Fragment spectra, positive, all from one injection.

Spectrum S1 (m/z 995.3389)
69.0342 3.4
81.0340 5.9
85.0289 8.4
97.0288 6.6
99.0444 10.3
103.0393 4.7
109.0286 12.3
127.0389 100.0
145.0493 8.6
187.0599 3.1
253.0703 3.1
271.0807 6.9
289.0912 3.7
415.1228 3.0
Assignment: Low-mass fragments fit 127.0389 C6H7O3+, 109.0286 C6H5O2+, 99.0444 C5H7O2+, 97.0288 C5H5O2+, 85.0289 C4H5O2+, 81.0340 C5H5O+. No formula scored well. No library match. Energy setting: 27.5.

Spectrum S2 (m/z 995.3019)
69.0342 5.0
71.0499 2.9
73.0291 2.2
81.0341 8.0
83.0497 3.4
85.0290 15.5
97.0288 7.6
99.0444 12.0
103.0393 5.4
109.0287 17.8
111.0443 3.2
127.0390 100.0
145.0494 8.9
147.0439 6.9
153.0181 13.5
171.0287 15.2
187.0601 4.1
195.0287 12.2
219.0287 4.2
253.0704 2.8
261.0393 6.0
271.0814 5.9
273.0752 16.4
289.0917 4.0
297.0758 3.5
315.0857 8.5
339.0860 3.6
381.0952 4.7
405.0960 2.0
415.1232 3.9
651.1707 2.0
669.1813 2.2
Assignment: Best ion formula, uncertain: C45H55O25+. Confidence 0.64. Energy setting: 27.5.
Peak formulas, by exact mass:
- 315.0857 = C17H15O6+
- 289.0917 = C12H17O8+
- 273.0752 = C15H13O5+
- 271.0814 = C12H15O7+
- 261.0393 = C13H9O6+
- 219.0287 = C11H7O5+
- 195.0287 = C9H7O5+
- 187.0601 = C8H11O5+
- 171.0287 = C7H7O5+
- 153.0181 = C7H5O4+
- 147.0439 = C9H7O2+
- 145.0494 = C6H9O4+
- 127.0390 = C6H7O3+
- 109.0287 = C6H5O2+
- 103.0393 = C4H7O3+
- 99.0444 = C5H7O2+
- 97.0288 = C5H5O2+
- 85.0290 = C4H5O2+
- 81.0341 = C5H5O+
- 69.0342 = C4H5O+

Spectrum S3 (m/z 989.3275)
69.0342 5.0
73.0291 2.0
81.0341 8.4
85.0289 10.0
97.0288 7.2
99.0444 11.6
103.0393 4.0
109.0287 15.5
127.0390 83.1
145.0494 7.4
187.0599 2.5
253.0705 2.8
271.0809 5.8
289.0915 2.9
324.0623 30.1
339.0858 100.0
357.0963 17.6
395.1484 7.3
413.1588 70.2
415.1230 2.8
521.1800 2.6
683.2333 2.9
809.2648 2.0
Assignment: Low-mass fragments fit 127.0390 C6H7O3+, 109.0287 C6H5O2+, 99.0444 C5H7O2+, 97.0288 C5H5O2+, 85.0289 C4H5O2+, 81.0341 C5H5O+. No formula scored well. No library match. Energy setting: 27.5.

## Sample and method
Species named by the depositors: Ormosia hosiei
MS platform: Q Exactive
Title: Reference metabolome of Ormosia hosiei, several tissues, redundant spectra removed
